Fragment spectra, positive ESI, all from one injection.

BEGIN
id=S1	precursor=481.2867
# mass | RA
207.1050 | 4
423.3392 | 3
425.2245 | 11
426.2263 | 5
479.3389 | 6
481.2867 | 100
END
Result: Ion formula probably C32H37N2O2+. This scan alone may not settle the call. Elutes at 8.3 min.
Fragment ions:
m/z 425.2245 C28H29N2O2+
m/z 481.2867 C32H37N2O2+ precursor
Structure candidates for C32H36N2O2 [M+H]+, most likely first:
6% 4-[4-(4-butoxyanilino)phenyl]-N-(4-butoxyphenyl)aniline, CCCCOc1ccc(Nc2ccc(-c3ccc(Nc4ccc(OCCCC)cc4)cc3)cc2)cc1
5% CCCCn1c2cc3c(=O)c4c(C)cc(C)cc4n(CCCC)c3cc2c(=O)c2c(C)cc(C)cc21
3% 2,5,9-tributyl-12H-quinolino[2,3-b]acridine-7,14-dione, CCCCc1ccc2[nH]c3cc4c(=O)c5cc(CCCC)ccc5n(CCCC)c4cc3c(=O)c2c1
86% something else

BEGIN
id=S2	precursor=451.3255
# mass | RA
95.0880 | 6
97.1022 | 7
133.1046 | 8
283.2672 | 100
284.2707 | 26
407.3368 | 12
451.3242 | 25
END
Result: Ion formula probably C30H43O3+. This scan alone may not settle the call. Much of the strong signal is not assigned to this ion. Elutes at 8.5 min.

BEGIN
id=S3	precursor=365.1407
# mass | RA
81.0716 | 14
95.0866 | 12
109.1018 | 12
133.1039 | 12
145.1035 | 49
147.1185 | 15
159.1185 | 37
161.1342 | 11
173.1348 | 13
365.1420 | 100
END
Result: Ion formula probably C22H21O5+. Elutes at 8.8 min.
Fragment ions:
m/z 81.0716 C6H9+
m/z 95.0866 C7H11+
m/z 109.1018 C8H13+
m/z 147.1185 C11H15+
m/z 159.1185 C12H15+
m/z 365.1420 C22H21O5+ precursor

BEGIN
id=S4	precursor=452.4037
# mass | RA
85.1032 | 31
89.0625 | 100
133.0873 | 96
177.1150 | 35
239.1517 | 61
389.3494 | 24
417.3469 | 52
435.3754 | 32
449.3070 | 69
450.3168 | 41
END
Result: Mass differences fit NH3 to 435.3754. Low-mass fragments fit 85.1032 C6H13+. No formula scored well. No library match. Elutes at 8.2 min.

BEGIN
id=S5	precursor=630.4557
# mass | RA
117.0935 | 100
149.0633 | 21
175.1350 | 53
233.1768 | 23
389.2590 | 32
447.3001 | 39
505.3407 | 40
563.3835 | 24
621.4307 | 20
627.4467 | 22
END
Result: Ion formula probably C32H65NNaO9+. Another ion of the same compound would help confirm this. Elutes at 8.6 min.

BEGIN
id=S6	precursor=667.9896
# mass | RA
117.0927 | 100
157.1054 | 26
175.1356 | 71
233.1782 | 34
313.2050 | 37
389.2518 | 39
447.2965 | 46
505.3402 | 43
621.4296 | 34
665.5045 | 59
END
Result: No formula scored well. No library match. Elutes at 8.8 min.

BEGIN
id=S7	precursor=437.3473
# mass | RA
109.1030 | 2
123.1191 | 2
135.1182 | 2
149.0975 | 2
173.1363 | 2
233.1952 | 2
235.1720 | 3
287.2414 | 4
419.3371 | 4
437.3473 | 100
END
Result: Composition C30H45O2+; not identified further. This scan alone may not settle the call. Elutes at 8.9 min.

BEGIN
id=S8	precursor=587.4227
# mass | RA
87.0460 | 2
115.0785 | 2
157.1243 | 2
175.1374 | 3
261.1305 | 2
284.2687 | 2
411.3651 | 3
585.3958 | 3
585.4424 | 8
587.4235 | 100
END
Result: Low-mass fragments fit 157.1243 C9H17O2+, 87.0460 C4H7O2+. No formula scored well. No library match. Elutes at 8.4 min.

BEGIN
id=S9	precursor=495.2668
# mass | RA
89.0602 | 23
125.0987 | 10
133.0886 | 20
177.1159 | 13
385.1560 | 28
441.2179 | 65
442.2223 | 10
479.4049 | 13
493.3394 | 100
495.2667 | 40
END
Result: Ion formula probably C30H40O4P+. This scan alone may not settle the call. Elutes at 8.1 min.

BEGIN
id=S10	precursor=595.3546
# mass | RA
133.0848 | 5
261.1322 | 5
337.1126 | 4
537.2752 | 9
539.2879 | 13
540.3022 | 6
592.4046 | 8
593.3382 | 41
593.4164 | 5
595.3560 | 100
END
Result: Mass differences fit C4H8 to 539.2879. No formula scored well. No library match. Elutes at 8.9 min.

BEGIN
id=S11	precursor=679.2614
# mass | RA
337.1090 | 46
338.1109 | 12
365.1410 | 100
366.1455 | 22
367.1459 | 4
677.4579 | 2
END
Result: Tentative formulas, best first: C33H43O15+ (score 0.47, explains 78%). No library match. Elutes at 8.9 min.

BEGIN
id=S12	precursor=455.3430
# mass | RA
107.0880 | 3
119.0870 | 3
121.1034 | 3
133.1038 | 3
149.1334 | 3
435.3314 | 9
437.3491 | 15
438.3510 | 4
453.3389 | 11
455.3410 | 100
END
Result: Low-mass fragments fit 149.1334 C11H17+. No formula scored well. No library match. Elutes at 8.5 min.

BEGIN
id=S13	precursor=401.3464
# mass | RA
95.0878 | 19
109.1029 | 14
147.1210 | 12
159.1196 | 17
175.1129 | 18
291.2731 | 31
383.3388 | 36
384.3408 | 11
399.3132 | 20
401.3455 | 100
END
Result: Composition C27H45O2+; not identified further. This scan alone may not settle the call. Elutes at 9.0 min.

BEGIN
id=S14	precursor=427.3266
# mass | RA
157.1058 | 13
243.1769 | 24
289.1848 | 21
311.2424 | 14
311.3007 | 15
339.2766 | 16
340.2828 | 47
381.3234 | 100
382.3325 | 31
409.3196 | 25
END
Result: Ion formula probably C28H43O3+. This scan alone may not settle the call. Elutes at 8.1 min.

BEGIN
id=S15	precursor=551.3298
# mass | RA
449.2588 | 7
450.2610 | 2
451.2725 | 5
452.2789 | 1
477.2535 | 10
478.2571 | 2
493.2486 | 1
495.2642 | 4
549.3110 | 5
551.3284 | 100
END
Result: C33H44FN2O4+; most likely C33H43FN2O4 as [M+H]+. No structure assigned. This scan alone may not settle the call. Elutes at 8.4 min.
Fragment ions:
m/z 477.2535 C29H34FN2O3+
m/z 493.2486 C29H34FN2O4+
m/z 495.2642 C29H36FN2O4+
m/z 551.3284 C33H44FN2O4+ precursor
Structure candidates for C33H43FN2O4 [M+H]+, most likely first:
27% Cc1nc2c(cc(C3CCC(C)(C)CC3)n2C)c(-c2cc(F)c3c(c2C)CCCO3)c1C(OC(C)(C)C)C(=O)O
73% something else

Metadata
Species: Homo sapiens
Mass spectrometer: maXis
Preparation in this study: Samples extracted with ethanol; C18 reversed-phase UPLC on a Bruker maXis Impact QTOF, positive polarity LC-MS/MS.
Clinical group: healthy late preterm infant
Material: oral cavity swab
Method: C18 RP-UPLC maXis Impact positive mode
Tags: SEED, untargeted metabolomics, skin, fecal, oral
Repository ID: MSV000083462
